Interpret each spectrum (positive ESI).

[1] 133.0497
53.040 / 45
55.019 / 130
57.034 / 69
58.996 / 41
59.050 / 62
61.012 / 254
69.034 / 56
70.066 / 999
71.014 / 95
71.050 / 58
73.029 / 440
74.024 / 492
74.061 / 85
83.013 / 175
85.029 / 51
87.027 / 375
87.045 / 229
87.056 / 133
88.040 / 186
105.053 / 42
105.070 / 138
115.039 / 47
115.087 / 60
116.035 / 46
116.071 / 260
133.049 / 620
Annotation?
Mass differences fit CH2O2 to 87.045, C2H4O2 to 73.029. By mass alone: 88.040 C3H6NO2+, 87.056 C3H7N2O+, 87.045 C4H7O2+, 85.029 C4H5O2+. Collision energy 27.5.

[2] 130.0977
60.056 / 50
70.066 / 999 = C4H8N+ loss of CH4N2O
71.050 / 97 = C4H7O+ loss of CH5N3
84.045 / 53 = C4H6NO+ loss of CH6N2
84.081 / 284
112.087 / 117 = C5H10N3+ loss of H2O
130.097 / 71 = C5H12N3O+ precursor
Identity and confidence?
C5H12N3O+; most likely C5H11N3O as [M+H]+. No structure assigned. Confidence 0.86. Collision energy 27.5.
Possible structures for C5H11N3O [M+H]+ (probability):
4-guanidinobutanal, N=C(N)NCCCC=O (0.30)
2-hydroxypyrrolidine-1-carboximidamide, N=C(N)N1CCCC1O (0.15)
other (0.55)

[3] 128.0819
56.050 / 43 = C3H6N+ loss of C2H4N2O
58.066 / 280 = C3H8N+ loss of C2H2N2O
59.061 / 89 = C2H7N2+ loss of C3H3NO
70.066 / 638 = C4H8N+ loss of CH2N2O
83.061 / 42 = C4H7N2+ loss of CH3NO
84.082 / 73
85.077 / 110 = C4H9N2+ loss of HNCO
86.061 / 291 = C4H8NO+ loss of CH2N2
86.072 / 49 = C3H8N3+ loss of C2H2O
100.087 / 58 = C4H10N3+ loss of CO
111.056 / 71 = C5H7N2O+ loss of NH3
111.092 / 999
128.082 / 198 = C5H10N3O+ precursor
What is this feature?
Best ion formula, uncertain: C5H10N3O+. Confidence 0.80. Collision energy 27.5.

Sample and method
Source given for the study: Macadamia ternifolia
Mass spectrometer: Q Exactive
Study: Reference metabolome of Macadamia ternifolia, several tissues, redundant spectra removed
